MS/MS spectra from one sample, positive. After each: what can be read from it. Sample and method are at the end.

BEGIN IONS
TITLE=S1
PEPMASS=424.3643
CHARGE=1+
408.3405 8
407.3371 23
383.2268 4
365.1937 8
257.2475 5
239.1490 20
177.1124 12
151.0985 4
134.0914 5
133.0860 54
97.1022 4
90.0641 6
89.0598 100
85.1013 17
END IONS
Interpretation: Likely Laureth-5, CCCCCCCCCCCCOCCOCCOCCOCCOCCO or a close isomer (C22H46O6, [M+NH4]+). (p = 0.80). It comes off at 5.5 min.
Peak assignments: 407.3371: C22H47O6+ (loss of NH3); 239.1490: C10H23O6+; 85.1013: C6H13+
Ranked candidates for C22H46O6 [M+NH4]+: Laureth-5, CCCCCCCCCCCCOCCOCCOCCOCCOCCO 0.80; not listed 0.20

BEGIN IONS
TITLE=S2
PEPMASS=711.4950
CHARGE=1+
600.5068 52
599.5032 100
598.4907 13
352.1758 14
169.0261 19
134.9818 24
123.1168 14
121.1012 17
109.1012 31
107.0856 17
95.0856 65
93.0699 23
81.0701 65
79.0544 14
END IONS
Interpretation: Tentatively CCCCCC=CCC=CCCCCCCCC(=O)OCC(COP(=O)(O)OC)OC(=O)CCCCCCCC=CCC=CCCCCC or a related isomer (C40H71O8P, [M+H]+). Class: Glycerophospholipids. (p = 0.55). It comes off at 5.8 min.
Peak assignments: 599.5032: C39H67O4+; 169.0261: C4H10O5P+; 123.1168: C9H15+; 121.1012: C9H13+; 109.1012: C8H13+; 107.0856: C8H11+; 95.0856: C7H11+; 93.0699: C7H9+; 81.0701: C6H9+; 79.0544: C6H7+
Ranked candidates for C40H71O8P [M+H]+: CCCCCC=CCC=CCCCCCCCC(=O)OCC(COP(=O)(O)OC)OC(=O)CCCCCCCC=CCC=CCCCCC 0.55; not listed 0.45

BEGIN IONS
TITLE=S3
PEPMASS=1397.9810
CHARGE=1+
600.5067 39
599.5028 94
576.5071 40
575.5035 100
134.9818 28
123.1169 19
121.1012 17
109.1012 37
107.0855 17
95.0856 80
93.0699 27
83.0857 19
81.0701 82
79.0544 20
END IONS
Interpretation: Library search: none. No formula scored well. Low-mass fragments fit 123.1169 C9H15+, 121.1012 C9H13+, 109.1012 C8H13+, 107.0855 C8H11+, 95.0856 C7H11+, 93.0699 C7H9+, 83.0857 C6H11+, 81.0701 C6H9+, 79.0544 C6H7+. It comes off at 5.8 min.

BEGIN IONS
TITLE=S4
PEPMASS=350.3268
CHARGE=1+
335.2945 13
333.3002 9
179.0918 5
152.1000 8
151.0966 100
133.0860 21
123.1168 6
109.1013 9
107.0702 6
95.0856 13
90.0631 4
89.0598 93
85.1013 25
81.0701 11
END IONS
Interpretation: Tentatively 2-[2-(2-tridecoxyethoxy)ethoxy]ethanol, CCCCCCCCCCCCCOCCOCCOCCO or a related isomer (C19H40O4, [M+NH4]+). Class: Organooxygen compounds. (p = 0.56). It comes off at 5.6 min.
Peak assignments: 333.3002: C19H41O4+ (loss of NH3); 151.0966: C6H15O4+; 123.1168: C9H15+; 109.1013: C8H13+; 107.0702: C4H11O3+; 95.0856: C7H11+; 85.1013: C6H13+; 81.0701: C6H9+
Ranked candidates for C19H40O4 [M+NH4]+: 2-[2-(2-tridecoxyethoxy)ethoxy]ethanol, CCCCCCCCCCCCCOCCOCCOCCO 0.56; not listed 0.44

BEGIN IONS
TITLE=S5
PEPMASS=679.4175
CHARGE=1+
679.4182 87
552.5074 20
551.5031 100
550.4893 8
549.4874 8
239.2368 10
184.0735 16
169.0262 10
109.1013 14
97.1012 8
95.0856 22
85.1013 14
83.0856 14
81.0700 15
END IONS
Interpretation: Best ion formula, uncertain: C39H60NaO8+. This ion alone may not settle the call. It comes off at 5.6 min.

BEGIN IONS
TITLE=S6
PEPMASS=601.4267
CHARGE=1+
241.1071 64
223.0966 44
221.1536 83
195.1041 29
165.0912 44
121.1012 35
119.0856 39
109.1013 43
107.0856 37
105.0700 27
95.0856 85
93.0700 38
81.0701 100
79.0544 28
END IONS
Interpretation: The ion is C40H57O4+. This scan alone may not settle the call. (p = 0.91). It comes off at 5.8 min.
Peak assignments: 223.0966: C12H15O4+; 221.1536: C14H21O2+; 165.0912: C10H13O2+; 121.1012: C9H13+; 119.0856: C9H11+; 109.1013: C8H13+; 107.0856: C8H11+; 105.0700: C8H9+; 95.0856: C7H11+; 93.0700: C7H9+; 81.0701: C6H9+; 79.0544: C6H7+

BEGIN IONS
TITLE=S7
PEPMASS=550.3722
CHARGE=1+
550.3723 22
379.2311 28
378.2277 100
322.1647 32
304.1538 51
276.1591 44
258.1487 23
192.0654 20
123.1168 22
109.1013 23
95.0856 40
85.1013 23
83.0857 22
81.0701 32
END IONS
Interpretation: Best ion formula, uncertain: C31H52NO7+. This scan alone may not settle the call. (p = 0.77). It comes off at 5.8 min.
Peak assignments: 550.3723: C31H52NO7+ precursor; 378.2277: C21H32NO5+; 322.1647: C17H24NO5+; 304.1538: C17H22NO4+; 276.1591: C16H22NO3+; 258.1487: C16H20NO2+; 192.0654: C10H10NO3+; 123.1168: C9H15+; 109.1013: C8H13+; 95.0856: C7H11+; 85.1013: C6H13+; 83.0857: C6H11+; 81.0701: C6H9+

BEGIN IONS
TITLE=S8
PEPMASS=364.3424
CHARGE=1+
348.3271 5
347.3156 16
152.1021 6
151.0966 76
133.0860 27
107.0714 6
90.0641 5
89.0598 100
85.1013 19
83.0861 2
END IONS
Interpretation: Tentatively 2-[2-(2-tetradecoxyethoxy)ethoxy]ethanol, CCCCCCCCCCCCCCOCCOCCOCCO or a related isomer (C20H42O4, [M+NH4]+). Class: Organooxygen compounds. (p = 0.61). It comes off at 5.7 min.
Peak assignments: 347.3156: C20H43O4+ (loss of NH3); 151.0966: C6H15O4+; 85.1013: C6H13+
Ranked candidates for C20H42O4 [M+NH4]+: 2-[2-(2-tetradecoxyethoxy)ethoxy]ethanol, CCCCCCCCCCCCCCOCCOCCOCCO 0.61; not listed 0.39

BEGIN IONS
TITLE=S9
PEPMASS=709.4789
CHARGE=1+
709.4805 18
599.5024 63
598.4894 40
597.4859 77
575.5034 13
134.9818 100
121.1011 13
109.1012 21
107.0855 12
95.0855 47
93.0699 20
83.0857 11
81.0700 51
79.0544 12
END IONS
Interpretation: C38H71NaO8P+; most likely C38H71O8P as [M+Na]+. No structure assigned. Class: Glycerophospholipids. (p = 0.94). It comes off at 5.7 min.
Peak assignments: 709.4805: C38H71NaO8P+ precursor; 599.5024: C37H68NaO4+; 134.9818: CH5NaO4P+; 121.1011: C9H13+; 109.1012: C8H13+; 107.0855: C8H11+; 95.0855: C7H11+; 93.0699: C7H9+; 83.0857: C6H11+; 81.0700: C6H9+; 79.0544: C6H7+
Ranked candidates for C38H71O8P [M+Na]+: CCCCCC=CCC=CCCCCCCCC(=O)OC(COC(=O)CCCCCCCCCCCCCCC)COP(=O)(O)OC 0.30; CCCC=CCC=CCCCCCCCC(=O)OC(COC(=O)CCCCCCCCCCCCCCCCC)COP(=O)(O)OC 0.07; not listed 0.63

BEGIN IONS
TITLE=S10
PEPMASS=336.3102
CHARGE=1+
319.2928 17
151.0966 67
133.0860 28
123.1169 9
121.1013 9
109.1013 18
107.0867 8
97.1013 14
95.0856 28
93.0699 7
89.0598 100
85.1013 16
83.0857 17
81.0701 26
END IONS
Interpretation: Likely Triethylene Glycol Monododecyl Ether, CCCCCCCCCCCCOCCOCCOCCO or a close isomer (C18H38O4, [M+NH4]+). (p = 0.78). It comes off at 5.5 min.
Peak assignments: 151.0966: C6H15O4+; 123.1169: C9H15+; 121.1013: C9H13+; 109.1013: C8H13+; 97.1013: C7H13+; 95.0856: C7H11+; 93.0699: C7H9+; 85.1013: C6H13+; 83.0857: C6H11+; 81.0701: C6H9+
Ranked candidates for C18H38O4 [M+NH4]+: Triethylene Glycol Monododecyl Ether, CCCCCCCCCCCCOCCOCCOCCO 0.78; 2-[2-[2-(3-methylundecoxy)ethoxy]ethoxy]ethanol, CCCCCCCCC(C)CCOCCOCCOCCO 0.03; not listed 0.19

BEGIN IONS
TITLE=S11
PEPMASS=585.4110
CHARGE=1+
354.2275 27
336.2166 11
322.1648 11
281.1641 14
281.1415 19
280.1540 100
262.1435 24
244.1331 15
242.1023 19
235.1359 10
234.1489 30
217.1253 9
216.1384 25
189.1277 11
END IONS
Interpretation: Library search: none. Formula candidates: C31H57N2O8+, score 0.37. It comes off at 5.7 min.

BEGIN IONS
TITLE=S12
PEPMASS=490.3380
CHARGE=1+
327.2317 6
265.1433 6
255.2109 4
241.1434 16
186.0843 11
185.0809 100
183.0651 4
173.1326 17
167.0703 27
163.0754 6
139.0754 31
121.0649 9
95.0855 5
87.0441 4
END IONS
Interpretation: C25H48NO8+; most likely C25H44O8 as [M+NH4]+. No structure assigned. Class: Carboxylic acids and derivatives. (p = 0.90). It comes off at 5.6 min.
Peak assignments: 327.2317: C22H31O2+; 265.1433: C15H21O4+; 241.1434: C13H21O4+; 185.0809: C9H13O4+; 183.0651: C9H11O4+; 173.1326: C13H17+; 167.0703: C9H11O3+; 163.0754: C10H11O2+; 139.0754: C8H11O2+; 121.0649: C8H9O+; 95.0855: C7H11+

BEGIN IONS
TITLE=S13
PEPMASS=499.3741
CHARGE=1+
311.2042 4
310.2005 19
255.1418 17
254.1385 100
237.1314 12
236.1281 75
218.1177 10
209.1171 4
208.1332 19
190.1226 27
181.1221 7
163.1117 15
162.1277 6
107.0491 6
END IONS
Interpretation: Best ion formula, uncertain: C27H51N2O6+. (p = 0.61). It comes off at 5.7 min.
Peak assignments: 310.2005: C17H28NO4+; 254.1385: C13H20NO4+; 236.1281: C13H18NO3+; 218.1177: C13H16NO2+; 209.1171: C12H17O3+; 208.1332: C12H18NO2+; 190.1226: C12H16NO+; 181.1221: C11H17O2+; 163.1117: C11H15O+; 162.1277: C11H16N+; 107.0491: C7H7O+

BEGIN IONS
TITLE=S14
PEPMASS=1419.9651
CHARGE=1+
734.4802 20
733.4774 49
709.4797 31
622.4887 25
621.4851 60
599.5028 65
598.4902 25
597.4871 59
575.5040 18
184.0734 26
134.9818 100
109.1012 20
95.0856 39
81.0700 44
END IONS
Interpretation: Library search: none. No formula scored well. Low-mass fragments fit 109.1012 C8H13+, 95.0856 C7H11+, 81.0700 C6H9+. It comes off at 5.6 min.

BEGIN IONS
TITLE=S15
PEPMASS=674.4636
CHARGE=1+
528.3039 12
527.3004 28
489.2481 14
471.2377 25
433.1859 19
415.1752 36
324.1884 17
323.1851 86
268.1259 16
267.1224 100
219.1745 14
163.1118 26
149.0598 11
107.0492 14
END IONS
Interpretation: [M+NH4]+ of C39H60O8, probably CC(C)(C)c1cc(CCC(=O)OCC(CO)(CO)COC(=O)CCc2cc(C(C)(C)C)c(O)c(C(C)(C)C)c2)cc(C(C)(C)C)c1O. Class: Benzene and substituted derivatives. (p = 0.76). It comes off at 5.6 min.
Peak assignments: 489.2481: C27H37O8+; 433.1859: C23H29O8+; 323.1851: C18H27O5+; 267.1224: C14H19O5+; 219.1745: C15H23O+; 163.1118: C11H15O+; 149.0598: C9H9O2+; 107.0492: C7H7O+ hydroxybenzyl
Ranked candidates for C39H60O8 [M+NH4]+: CC(C)(C)c1cc(CCC(=O)OCC(CO)(CO)COC(=O)CCc2cc(C(C)(C)C)c(O)c(C(C)(C)C)c2)cc(C(C)(C)C)c1O 0.76; not listed 0.24

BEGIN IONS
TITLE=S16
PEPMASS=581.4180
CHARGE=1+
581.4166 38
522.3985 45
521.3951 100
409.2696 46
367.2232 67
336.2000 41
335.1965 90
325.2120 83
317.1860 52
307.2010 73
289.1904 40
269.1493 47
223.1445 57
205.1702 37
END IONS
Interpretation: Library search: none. Formula candidates: C32H57N2O7+, score 0.36. Losses from the precursor: C2H4O2 to 521.3951. It comes off at 5.7 min.

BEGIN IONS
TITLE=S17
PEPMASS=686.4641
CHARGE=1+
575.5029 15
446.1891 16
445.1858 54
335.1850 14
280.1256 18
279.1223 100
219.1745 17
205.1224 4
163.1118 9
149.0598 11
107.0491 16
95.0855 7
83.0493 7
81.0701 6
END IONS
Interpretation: Best ion formula, uncertain: C40H64NO8+. (p = 0.67). It comes off at 5.8 min.
Peak assignments: 445.1858: C24H29O8+; 335.1850: C19H27O5+; 279.1223: C15H19O5+; 219.1745: C15H23O+; 205.1224: C13H17O2+; 163.1118: C11H15O+; 149.0598: C9H9O2+; 107.0491: C7H7O+; 95.0855: C7H11+; 83.0493: C5H7O+; 81.0701: C6H9+
Ranked candidates for C40H60O8 [M+NH4]+: CC(C)(C)c1cc(CCC(=O)OCC2(COC(=O)CCc3cc(C(C)(C)C)c(O)c(C(C)(C)C)c3)COCOC2)cc(C(C)(C)C)c1O (in silico) 0.15; not listed 0.85

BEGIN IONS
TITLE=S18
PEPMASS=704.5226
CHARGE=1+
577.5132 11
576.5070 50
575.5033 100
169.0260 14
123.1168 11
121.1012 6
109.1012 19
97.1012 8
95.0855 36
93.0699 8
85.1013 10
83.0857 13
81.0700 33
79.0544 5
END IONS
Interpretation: C38H75NO8P+; most likely C38H71O8P as [M+NH4]+. No structure assigned. Class: Glycerophospholipids. (p = 0.97). It comes off at 5.6 min.
Peak assignments: 575.5033: C37H67O4+; 169.0260: C4H10O5P+; 123.1168: C9H15+; 121.1012: C9H13+; 109.1012: C8H13+; 97.1012: C7H13+; 95.0855: C7H11+; 93.0699: C7H9+; 85.1013: C6H13+; 83.0857: C6H11+; 81.0700: C6H9+; 79.0544: C6H7+
Ranked candidates for C38H71O8P [M+NH4]+: CCCCCC=CCC=CCCCCCCCC(=O)OC(COC(=O)CCCCCCCCCCCCCCC)COP(=O)(O)OC 0.30; CCCCCC=CCC=CCCCCCCCC(=O)OCC(COP(=O)(O)OC)OC(=O)CCCCCCCCCCCCCCC (in silico) 0.04; not listed 0.66

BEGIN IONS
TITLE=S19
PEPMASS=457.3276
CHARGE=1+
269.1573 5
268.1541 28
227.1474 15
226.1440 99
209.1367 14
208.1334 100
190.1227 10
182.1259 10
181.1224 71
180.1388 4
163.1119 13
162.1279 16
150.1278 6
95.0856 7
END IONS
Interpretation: Best ion formula, uncertain: C24H45N2O6+. This ion alone may not settle the call. (p = 0.83). It comes off at 5.5 min.
Peak assignments: 268.1541: C14H22NO4+; 226.1440: C12H20NO3+; 208.1334: C12H18NO2+; 190.1227: C12H16NO+; 181.1224: C11H17O2+; 163.1119: C11H15O+; 162.1279: C11H16N+; 150.1278: C10H16N+; 95.0856: C7H11+

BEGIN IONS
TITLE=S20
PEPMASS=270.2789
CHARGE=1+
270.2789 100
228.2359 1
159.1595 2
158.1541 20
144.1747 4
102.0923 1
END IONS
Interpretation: C17H36NO+; most likely C17H35NO as [M+H]+. No structure assigned. (p = 0.85). It comes off at 5.7 min.
Peak assignments: 270.2789: C17H36NO+ precursor; 158.1541: C9H20NO+; 144.1747: C9H22N+; 102.0923: C5H12NO+
Ranked candidates for C17H35NO [M+H]+: N-octylnonanamide, CCCCCCCCNC(=O)CCCCCCCC 0.14; N-nonyloctanamide, CCCCCCCCCNC(=O)CCCCCCC 0.03; not listed 0.83

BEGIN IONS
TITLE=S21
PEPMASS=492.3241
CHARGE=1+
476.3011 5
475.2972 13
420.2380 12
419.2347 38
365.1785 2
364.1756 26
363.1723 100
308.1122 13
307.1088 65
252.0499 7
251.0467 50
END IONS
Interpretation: [M+NH4]+ of C28H43O4P; best candidate, uncertain: bis(2,4-ditert-butylphenyl) hydrogen phosphate, CC(C)(C)c1ccc(OP(=O)(O)Oc2ccc(C(C)(C)C)cc2C(C)(C)C)c(C(C)(C)C)c1. (p = 0.64). It comes off at 5.7 min.
Peak assignments: 475.2972: C28H44O4P+ (loss of NH3); 419.2347: C24H36O4P+ (loss of C4H11N); 363.1723: C20H28O4P+; 307.1088: C16H20O4P+; 251.0467: C12H12O4P+
Ranked candidates for C28H43O4P [M+NH4]+: bis(2,4-ditert-butylphenyl) hydrogen phosphate, CC(C)(C)c1ccc(OP(=O)(O)Oc2ccc(C(C)(C)C)cc2C(C)(C)C)c(C(C)(C)C)c1 0.64; bis(2,6-ditert-butylphenyl) hydrogen phosphate, CC(C)(C)c1cccc(C(C)(C)C)c1OP(=O)(O)Oc1c(C(C)(C)C)cccc1C(C)(C)C 0.04; bis(3,5-ditert-butylphenyl) hydrogen phosphate, CC(C)(C)c1cc(OP(=O)(O)Oc2cc(C(C)(C)C)cc(C(C)(C)C)c2)cc(C(C)(C)C)c1 0.03; not listed 0.29

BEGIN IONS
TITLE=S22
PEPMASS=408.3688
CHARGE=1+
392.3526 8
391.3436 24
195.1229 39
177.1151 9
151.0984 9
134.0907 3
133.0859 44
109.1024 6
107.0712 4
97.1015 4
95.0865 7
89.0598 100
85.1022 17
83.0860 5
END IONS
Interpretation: Tentatively 2-[2-[2-(2-tetradecoxyethoxy)ethoxy]ethoxy]ethanol, CCCCCCCCCCCCCCOCCOCCOCCOCCO or a related isomer (C22H46O5, [M+NH4]+). Class: Organooxygen compounds. (p = 0.69). It comes off at 5.8 min.
Peak assignments: 391.3436: C22H47O5+ (loss of NH3); 195.1229: C8H19O5+; 95.0865: C7H11+; 85.1022: C6H13+; 83.0860: C6H11+
Ranked candidates for C22H46O5 [M+NH4]+: 2-[2-[2-(2-tetradecoxyethoxy)ethoxy]ethoxy]ethanol, CCCCCCCCCCCCCCOCCOCCOCCOCCO 0.69; not listed 0.31

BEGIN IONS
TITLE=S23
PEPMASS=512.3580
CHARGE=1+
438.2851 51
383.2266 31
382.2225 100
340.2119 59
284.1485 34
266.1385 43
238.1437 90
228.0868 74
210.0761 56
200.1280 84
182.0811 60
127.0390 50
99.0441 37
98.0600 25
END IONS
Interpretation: Best ion formula, uncertain: C28H50NO7+. (p = 0.64). It comes off at 5.7 min.
Peak assignments: 438.2851: C24H40NO6+ (loss of C4H10O); 382.2225: C20H32NO6+; 340.2119: C18H30NO5+; 284.1485: C14H22NO5+; 266.1385: C14H20NO4+; 238.1437: C13H20NO3+; 228.0868: C10H14NO5+; 210.0761: C10H12NO4+; 200.1280: C10H18NO3+; 182.0811: C9H12NO3+; 127.0390: C6H7O3+; 99.0441: C5H7O2+; 98.0600: C5H8NO+

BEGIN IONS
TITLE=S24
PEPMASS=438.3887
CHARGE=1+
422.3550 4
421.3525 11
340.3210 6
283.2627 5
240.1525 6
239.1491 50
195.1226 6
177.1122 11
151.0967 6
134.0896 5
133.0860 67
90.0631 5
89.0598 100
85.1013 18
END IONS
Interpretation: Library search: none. No formula scored well. Low-mass fragments fit 89.0598 C4H9O2+, 85.1013 C6H13+. It comes off at 5.6 min.

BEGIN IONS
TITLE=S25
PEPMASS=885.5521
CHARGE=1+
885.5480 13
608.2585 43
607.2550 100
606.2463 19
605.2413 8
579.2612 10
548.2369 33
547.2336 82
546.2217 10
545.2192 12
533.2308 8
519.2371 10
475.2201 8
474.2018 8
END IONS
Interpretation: C55H73N4O6+; most likely C55H72N4O6 as [M+H]+. No structure assigned. Class: Tetrapyrroles and derivatives. (p = 0.86). It comes off at 5.8 min.
Peak assignments: 885.5480: C55H73N4O6+ precursor; 607.2550: C35H35N4O6+; 606.2463: C35H34N4O6+•; 605.2413: C35H33N4O6+; 579.2612: C34H35N4O5+; 547.2336: C33H31N4O4+; 545.2192: C33H29N4O4+; 533.2308: C35H33O5+; 474.2018: C27H28N3O5+
Ranked candidates for C55H72N4O6 [M+H]+: C=CC1=C(C)C2=NC1=CC1=NC(=C(CC)C1=CO)C=c1[nH]c3c(c1C)C(=O)C(C(=O)OC)C=3C1=NC(=C2)C(C)C1CCC(=O)OCC=C(C)CCCC(C)CCCC(C)CCCC(C)C 0.30; C=CC1=C(C)C2=NC1=CC1=NC(=CC3=NC4=C(C5=NC(=C2)C(C)C5CCC(=O)OCC=C(C)CCCC(C)CCCC(C)CCCC(C)C)C(O)(C(=O)OC)C(=O)C4=C3C)C(CC)=C1C 0.07; C=CC1=C2C=C3N=C(C=c4[nH]c5c(c4C)C(=O)C(C(=O)OC)C=5C4=NC(=CC(=N2)C1=CO)C(C)C4CCC(=O)OCC=C(C)CCCC(C)CCCC(C)CCCC(C)C)C(CC)=C3C 0.04; not listed 0.59

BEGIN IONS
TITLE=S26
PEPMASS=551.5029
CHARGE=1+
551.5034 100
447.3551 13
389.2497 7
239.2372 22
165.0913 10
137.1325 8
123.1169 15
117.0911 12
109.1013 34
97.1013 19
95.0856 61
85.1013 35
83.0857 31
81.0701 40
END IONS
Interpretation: Best ion formula, uncertain: C35H67O4+. It comes off at 5.5 min.
Peak assignments: 551.5034: C35H67O4+ precursor; 239.2372: C16H31O+; 165.0913: C10H13O2+; 137.1325: C10H17+; 123.1169: C9H15+; 117.0911: C6H13O2+; 109.1013: C8H13+; 97.1013: C7H13+; 95.0856: C7H11+; 85.1013: C6H13+; 83.0857: C6H11+; 81.0701: C6H9+

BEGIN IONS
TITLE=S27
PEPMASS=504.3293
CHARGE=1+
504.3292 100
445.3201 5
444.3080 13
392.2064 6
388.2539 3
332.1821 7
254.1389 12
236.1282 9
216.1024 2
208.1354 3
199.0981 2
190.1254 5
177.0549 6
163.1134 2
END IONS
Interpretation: Best ion formula, uncertain: C27H47NNaO6+. This scan alone may not settle the call. (p = 0.79). It comes off at 5.7 min.
Peak assignments: 504.3292: C27H47NNaO6+ precursor; 445.3201: C27H43NO4+•; 444.3080: C25H43NNaO4+ (loss of C2H4O2); 392.2064: C19H31NNaO6+; 332.1821: C17H27NNaO4+; 254.1389: C13H20NO4+; 236.1282: C13H18NO3+; 216.1024: C13H14NO2+; 177.0549: C10H9O3+

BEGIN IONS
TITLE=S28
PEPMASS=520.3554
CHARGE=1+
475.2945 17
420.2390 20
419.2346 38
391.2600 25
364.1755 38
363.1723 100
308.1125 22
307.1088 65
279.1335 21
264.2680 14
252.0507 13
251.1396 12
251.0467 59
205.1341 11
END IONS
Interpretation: [M+NH4]+ of C30H47O4P; best candidate, uncertain: bis(2,4-ditert-butylphenyl) ethyl phosphate, CCOP(=O)(Oc1ccc(C(C)(C)C)cc1C(C)(C)C)Oc1ccc(C(C)(C)C)cc1C(C)(C)C. (p = 0.63). It comes off at 5.7 min.
Peak assignments: 419.2346: C24H36O4P+; 363.1723: C20H28O4P+; 307.1088: C16H20O4P+; 264.2680: C18H34N+; 251.1396: C11H24O4P+; 251.0467: C12H12O4P+
Ranked candidates for C30H47O4P [M+NH4]+: bis(2,4-ditert-butylphenyl) ethyl phosphate, CCOP(=O)(Oc1ccc(C(C)(C)C)cc1C(C)(C)C)Oc1ccc(C(C)(C)C)cc1C(C)(C)C 0.63; not listed 0.37

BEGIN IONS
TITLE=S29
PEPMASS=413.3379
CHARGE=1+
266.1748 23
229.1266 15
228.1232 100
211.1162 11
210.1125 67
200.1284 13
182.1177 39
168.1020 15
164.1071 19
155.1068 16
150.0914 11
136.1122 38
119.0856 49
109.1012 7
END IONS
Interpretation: Best ion formula, uncertain: C23H45N2O4+. (p = 0.78). It comes off at 5.7 min.
Peak assignments: 228.1232: C11H18NO4+; 210.1125: C11H16NO3+; 200.1284: C10H18NO3+; 182.1177: C10H16NO2+; 168.1020: C9H14NO2+; 164.1071: C10H14NO+; 155.1068: C9H15O2+; 150.0914: C9H12NO+; 136.1122: C9H14N+; 119.0856: C9H11+; 109.1012: C8H13+

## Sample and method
Organism: Zea mays
Acquired on: Q-Exactive
Preparation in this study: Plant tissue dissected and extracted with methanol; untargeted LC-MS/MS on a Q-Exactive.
Extract: methanol
Material: corn plant tissue
Treatment: untreated control
Data set: Corn-Bacillus Interaction V
Keywords: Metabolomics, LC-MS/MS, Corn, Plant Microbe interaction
